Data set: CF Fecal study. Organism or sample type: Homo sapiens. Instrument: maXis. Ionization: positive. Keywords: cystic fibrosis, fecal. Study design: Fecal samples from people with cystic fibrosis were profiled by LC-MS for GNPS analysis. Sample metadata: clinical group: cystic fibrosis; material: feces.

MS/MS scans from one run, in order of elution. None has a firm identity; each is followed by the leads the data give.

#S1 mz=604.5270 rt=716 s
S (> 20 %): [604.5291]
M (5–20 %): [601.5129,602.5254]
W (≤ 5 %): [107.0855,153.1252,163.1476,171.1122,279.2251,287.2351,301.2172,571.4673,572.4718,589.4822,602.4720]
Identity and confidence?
Composition C36H71NNaO4+; not identified further. Another ion of the same compound would help confirm this.

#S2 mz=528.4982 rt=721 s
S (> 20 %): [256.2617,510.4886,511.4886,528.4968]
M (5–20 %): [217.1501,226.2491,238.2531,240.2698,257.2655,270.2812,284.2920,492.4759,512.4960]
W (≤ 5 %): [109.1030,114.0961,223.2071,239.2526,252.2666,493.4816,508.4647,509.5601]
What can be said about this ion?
C32H66NO4+; most likely C32H65NO4 as [M+H]+. No structure assigned. A better scan would help confirm this.
Assigned peaks: m/z 528.4968 C32H66NO4+ (precursor); m/z 510.4886 C32H64NO3+ loss of H2O; m/z 492.4759 C32H62NO2+ loss of 2 H2O; m/z 256.2617 C16H34NO+; m/z 252.2666 C17H34N+; m/z 238.2531 C16H32N+

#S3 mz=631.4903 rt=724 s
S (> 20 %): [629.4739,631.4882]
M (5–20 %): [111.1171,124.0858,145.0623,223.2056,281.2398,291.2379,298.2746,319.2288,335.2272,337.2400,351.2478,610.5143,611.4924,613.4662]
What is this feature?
Small ions: 124.0858 C6H10N3+, 111.1171 C8H15+.

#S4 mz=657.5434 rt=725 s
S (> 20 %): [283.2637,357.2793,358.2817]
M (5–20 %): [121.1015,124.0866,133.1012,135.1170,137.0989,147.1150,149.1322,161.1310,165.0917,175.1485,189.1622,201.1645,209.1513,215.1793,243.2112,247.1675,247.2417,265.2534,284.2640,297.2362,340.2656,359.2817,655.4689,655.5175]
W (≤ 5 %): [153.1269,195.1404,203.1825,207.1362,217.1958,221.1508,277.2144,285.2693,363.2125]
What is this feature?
C42H73O5+; most likely C42H72O5 as [M+H]+. No structure assigned. Class: Steroids and steroid derivatives.
Assigned peaks: m/z 357.2793 C24H37O2+; m/z 283.2637 C18H35O2+; m/z 277.2144 C18H29O2+; m/z 265.2534 C18H33O+; m/z 247.2417 C18H31+; m/z 247.1675 C16H23O2+; m/z 243.2112 C18H27+; m/z 215.1793 C16H23+; m/z 207.1362 C13H19O2+; m/z 189.1622 C14H21+; m/z 175.1485 C13H19+; m/z 153.1269 C10H17O+; m/z 149.1322 C11H17+; m/z 135.1170 C10H15+; m/z 133.1012 C10H13+; m/z 121.1015 C9H13+
Structure candidates for C42H72O5 [M+H]+, most likely first: 0.30 CCCCCCCCC=CCCCCCCCC(=O)OC1CCC2(C)C(CCC3C2CC(O)C2(C)C(C(C)CCC(=O)O)CCC32)C1; 0.07 CCCCCCCCC=CCCCCCCCC(=O)OC1CCC2(C)C(C1)CC(O)C1C2CCC2(C)C(C(C)CCC(=O)O)CCC12 (in silico); 0.63 none of these

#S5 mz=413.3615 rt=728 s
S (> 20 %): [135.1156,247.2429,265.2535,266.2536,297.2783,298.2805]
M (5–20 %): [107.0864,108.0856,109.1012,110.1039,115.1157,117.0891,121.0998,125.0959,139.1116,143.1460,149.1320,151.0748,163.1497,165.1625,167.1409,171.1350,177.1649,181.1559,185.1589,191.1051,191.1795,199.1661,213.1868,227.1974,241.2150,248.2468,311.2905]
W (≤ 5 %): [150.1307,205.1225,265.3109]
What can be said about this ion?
Small ions: 165.1625 C12H21+, 149.1320 C11H17+, 139.1116 C9H15O+, 135.1156 C10H15+, 125.0959 C8H13O+, 109.1012 C8H13+.

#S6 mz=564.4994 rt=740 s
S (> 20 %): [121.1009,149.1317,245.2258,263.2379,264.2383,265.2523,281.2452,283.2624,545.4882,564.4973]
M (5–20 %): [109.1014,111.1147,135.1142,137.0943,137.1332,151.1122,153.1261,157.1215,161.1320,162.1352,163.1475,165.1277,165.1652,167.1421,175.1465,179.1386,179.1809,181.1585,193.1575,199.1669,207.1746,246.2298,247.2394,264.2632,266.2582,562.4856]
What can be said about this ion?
Small ions: 165.1277 C11H17O+, 163.1475 C12H19+, 161.1320 C12H17+, 151.1122 C10H15O+, 149.1317 C11H17+, 121.1009 C9H13+, 109.1014 C8H13+.

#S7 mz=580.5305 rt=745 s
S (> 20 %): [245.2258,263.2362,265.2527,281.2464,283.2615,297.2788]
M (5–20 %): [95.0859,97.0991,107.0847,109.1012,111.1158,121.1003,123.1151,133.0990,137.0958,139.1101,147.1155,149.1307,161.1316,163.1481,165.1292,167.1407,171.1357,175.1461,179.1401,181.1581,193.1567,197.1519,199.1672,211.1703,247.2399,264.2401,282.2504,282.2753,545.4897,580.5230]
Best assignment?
[M+NH4]+ of C36H66O4; a weak lead is FAHFA 36:2, CCCCCC=CCC=CCCCCCCCC(=O)OC(CCCCCCCCC)CCCCCCCC(=O)O or something close to it.
Assigned peaks: m/z 580.5230 C36H70NO4+ (precursor); m/z 545.4897 C36H65O3+ loss of H2O + NH3; m/z 297.2788 C19H37O2+; m/z 283.2615 C18H35O2+; m/z 281.2464 C18H33O2+; m/z 265.2527 C18H33O+; m/z 263.2362 C18H31O+; m/z 247.2399 C18H31+; m/z 245.2258 C18H29+; m/z 197.1519 C12H21O2+; m/z 181.1581 C12H21O+; m/z 163.1481 C12H19+; m/z 161.1316 C12H17+; m/z 147.1155 C11H15+; m/z 137.0958 C9H13O+; m/z 121.1003 C9H13+; m/z 111.1158 C8H15+; m/z 109.1012 C8H13+; m/z 107.0847 C8H11+; m/z 95.0859 C7H11+
Structure candidates for C36H66O4 [M+NH4]+, most likely first: 0.15 FAHFA 36:2, CCCCCC=CCC=CCCCCCCCC(=O)OC(CCCCCCCCC)CCCCCCCC(=O)O; 0.13 [(Z)-octadec-9-enoyl] (Z)-octadec-9-eneperoxoate, CCCCCCCCC=CCCCCCCCC(=O)OOC(=O)CCCCCCCC=CCCCCCCCC; 0.07 12-[(9Z,12Z)-octadeca-9,12-dienoyl]oxyoctadecanoic acid, CCCCCC=CCC=CCCCCCCCC(=O)OC(CCCCCC)CCCCCCCCCCC(=O)O; 0.07 8-[(9Z,12Z)-octadeca-9,12-dienoyl]oxyoctadecanoic acid, CCCCCC=CCC=CCCCCCCCC(=O)OC(CCCCCCCCCC)CCCCCCC(=O)O; 0.05 10-[(9Z,12Z)-octadeca-9,12-dienoyl]oxyoctadecanoic acid, CCCCCC=CCC=CCCCCCCCC(=O)OC(CCCCCCCC)CCCCCCCCC(=O)O; 0.53 none of these

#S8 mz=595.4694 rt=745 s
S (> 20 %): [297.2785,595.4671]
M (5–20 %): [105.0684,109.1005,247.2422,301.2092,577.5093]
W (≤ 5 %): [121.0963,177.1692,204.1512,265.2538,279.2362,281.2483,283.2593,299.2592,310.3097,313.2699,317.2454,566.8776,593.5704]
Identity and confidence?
Small ions: 121.0963 C4H13N2O2+, 109.1005 C8H13+.

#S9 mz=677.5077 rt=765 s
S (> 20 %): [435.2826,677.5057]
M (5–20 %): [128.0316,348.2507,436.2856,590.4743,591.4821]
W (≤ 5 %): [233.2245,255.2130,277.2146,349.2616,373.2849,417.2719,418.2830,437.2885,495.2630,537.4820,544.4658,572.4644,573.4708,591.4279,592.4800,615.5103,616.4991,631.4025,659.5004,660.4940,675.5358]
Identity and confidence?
Ion formula probably C37H70N2NaO7+. Class: Carboxylic acids and derivatives.
Assigned peaks: m/z 677.5057 C37H70N2NaO7+ (precursor); m/z 573.4708 C33H65O7+; m/z 544.4658 C33H63NNaO3+; m/z 537.4820 C32H66NaO4+; m/z 435.2826 C22H40N2NaO5+; m/z 417.2719 C22H38N2NaO4+; m/z 128.0316 C3H7NNaO3+
Structure candidates for C37H70N2O7 [M+Na]+, most likely first: 0.40 CC(C)CCCCCCCCCCCC(=O)OC(CCCCCCCCCCCC(C)C)CC(=O)NCC(=O)NC(CO)C(=O)O; 0.10 CCCC(C)CCCCCCCCCC(CC(=O)NCC(=O)NC(CO)C(=O)O)OC(=O)CCCCCCCCCCCC(C)C; 0.06 NAGlySer 15:0/17:0, CCCCCCCCCCCCCCC(=O)OC(CCCCCCCC)CCCCCCCC(=O)NCC(=O)NC(CO)C(=O)O; 0.44 none of these

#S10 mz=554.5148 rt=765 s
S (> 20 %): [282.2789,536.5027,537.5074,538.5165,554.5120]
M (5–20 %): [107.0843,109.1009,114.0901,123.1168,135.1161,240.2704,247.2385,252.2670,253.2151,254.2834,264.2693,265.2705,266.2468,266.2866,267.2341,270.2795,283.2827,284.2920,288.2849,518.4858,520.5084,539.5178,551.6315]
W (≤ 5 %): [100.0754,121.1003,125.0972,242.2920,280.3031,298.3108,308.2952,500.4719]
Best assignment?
C34H68NO4+; most likely C34H67NO4 as [M+H]+. No structure assigned. Class: Sphingolipids.
Assigned peaks: m/z 554.5120 C34H68NO4+ (precursor); m/z 536.5027 C34H66NO3+ loss of H2O; m/z 308.2952 C20H38NO+; m/z 298.3108 C19H40NO+; m/z 282.2789 C18H36NO+; m/z 270.2795 C17H36NO+; m/z 266.2468 C17H32NO+; m/z 264.2693 C18H34N+; m/z 254.2834 C17H36N+; m/z 253.2151 C16H29O2+; m/z 252.2670 C17H34N+; m/z 135.1161 C10H15+; m/z 123.1168 C9H15+; m/z 121.1003 C9H13+; m/z 114.0901 C6H12NO+; m/z 109.1009 C8H13+; m/z 107.0843 C8H11+; m/z 100.0754 C5H10NO+

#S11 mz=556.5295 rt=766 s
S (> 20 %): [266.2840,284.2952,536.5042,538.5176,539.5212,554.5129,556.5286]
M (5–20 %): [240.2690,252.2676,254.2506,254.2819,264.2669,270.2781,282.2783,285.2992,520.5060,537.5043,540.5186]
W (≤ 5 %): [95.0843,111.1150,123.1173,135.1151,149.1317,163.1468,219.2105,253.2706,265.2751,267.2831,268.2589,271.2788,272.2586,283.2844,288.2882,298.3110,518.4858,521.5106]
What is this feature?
C34H70NO4+; most likely C34H69NO4 as [M+H]+. No structure assigned. Class: Sphingolipids.
Assigned peaks: m/z 556.5286 C34H70NO4+ (precursor); m/z 538.5176 C34H68NO3+ loss of H2O; m/z 520.5060 C34H66NO2+ loss of 2 H2O; m/z 298.3110 C19H40NO+; m/z 288.2882 C17H38NO2+; m/z 284.2952 C18H38NO+; m/z 282.2783 C18H36NO+; m/z 272.2586 C16H34NO2+; m/z 270.2781 C17H36NO+; m/z 266.2840 C18H36N+; m/z 264.2669 C18H34N+; m/z 252.2676 C17H34N+; m/z 240.2690 C16H34N+; m/z 219.2105 C16H27+; m/z 163.1468 C12H19+; m/z 149.1317 C11H17+; m/z 123.1173 C9H15+

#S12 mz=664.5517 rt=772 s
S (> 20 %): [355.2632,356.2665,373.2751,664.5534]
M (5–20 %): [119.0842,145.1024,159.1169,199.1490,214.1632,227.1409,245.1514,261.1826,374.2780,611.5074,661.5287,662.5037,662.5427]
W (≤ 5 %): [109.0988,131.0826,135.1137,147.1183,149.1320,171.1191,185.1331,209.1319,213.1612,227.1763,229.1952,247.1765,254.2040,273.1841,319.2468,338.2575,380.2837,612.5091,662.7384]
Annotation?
C40H74NO6+; most likely C40H70O6 as [M+NH4]+. No structure assigned. Class: Steroids and steroid derivatives. A better scan would help confirm this.
Assigned peaks: m/z 664.5534 C40H74NO6+ (precursor); m/z 355.2632 C24H35O2+; m/z 319.2468 C17H35O5+; m/z 273.1841 C18H25O2+; m/z 209.1319 C16H17+; m/z 185.1331 C14H17+; m/z 159.1169 C12H15+
Structure candidates for C40H70O6 [M+NH4]+, most likely first: 0.28 CCCCCCCCCCCCCCCC(=O)OC1CCC2(C)C(C1)CC(O)C1C2CC(O)C2(C)C(C(C)CCC(=O)O)CCC12; 0.72 none of these

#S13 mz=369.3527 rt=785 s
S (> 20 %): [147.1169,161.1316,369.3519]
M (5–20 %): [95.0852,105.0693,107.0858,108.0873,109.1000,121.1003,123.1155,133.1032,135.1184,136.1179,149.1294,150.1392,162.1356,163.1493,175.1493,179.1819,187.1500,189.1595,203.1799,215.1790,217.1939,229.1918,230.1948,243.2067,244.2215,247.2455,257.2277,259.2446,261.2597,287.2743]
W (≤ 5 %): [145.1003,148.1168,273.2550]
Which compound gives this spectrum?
Composition C27H45+; not identified further. A better scan would help confirm this.
Assigned peaks: m/z 369.3519 C27H45+ (precursor); m/z 217.1939 C16H25+; m/z 215.1790 C16H23+; m/z 203.1799 C15H23+; m/z 161.1316 C12H17+; m/z 147.1169 C11H15+; m/z 145.1003 C11H13+; m/z 123.1155 C9H15+; m/z 121.1003 C9H13+; m/z 109.1000 C8H13+; m/z 107.0858 C8H11+; m/z 105.0693 C8H9+; m/z 95.0852 C7H11+

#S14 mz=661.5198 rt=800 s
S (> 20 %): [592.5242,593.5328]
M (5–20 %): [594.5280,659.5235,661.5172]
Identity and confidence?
Likely inorganic or metal-containing ion.

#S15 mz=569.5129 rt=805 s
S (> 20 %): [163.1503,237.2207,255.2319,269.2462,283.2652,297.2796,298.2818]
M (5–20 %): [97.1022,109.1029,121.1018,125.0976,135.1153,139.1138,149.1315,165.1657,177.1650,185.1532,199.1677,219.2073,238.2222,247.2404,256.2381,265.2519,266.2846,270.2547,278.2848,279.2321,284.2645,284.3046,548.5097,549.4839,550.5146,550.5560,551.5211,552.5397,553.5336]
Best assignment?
Ion formula probably C35H69O5+.
Assigned peaks: m/z 297.2796 C19H37O2+; m/z 279.2321 C18H31O2+; m/z 269.2462 C17H33O2+; m/z 265.2519 C18H33O+; m/z 255.2319 C16H31O2+; m/z 247.2404 C18H31+; m/z 237.2207 C16H29O+; m/z 199.1677 C12H23O2+; m/z 185.1532 C11H21O2+; m/z 149.1315 C11H17+; m/z 121.1018 C9H13+

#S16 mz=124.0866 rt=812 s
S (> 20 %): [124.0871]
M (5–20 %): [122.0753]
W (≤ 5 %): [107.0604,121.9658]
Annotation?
C6H10N3+; most likely C6H9N3 as [M+H]+. No structure assigned.
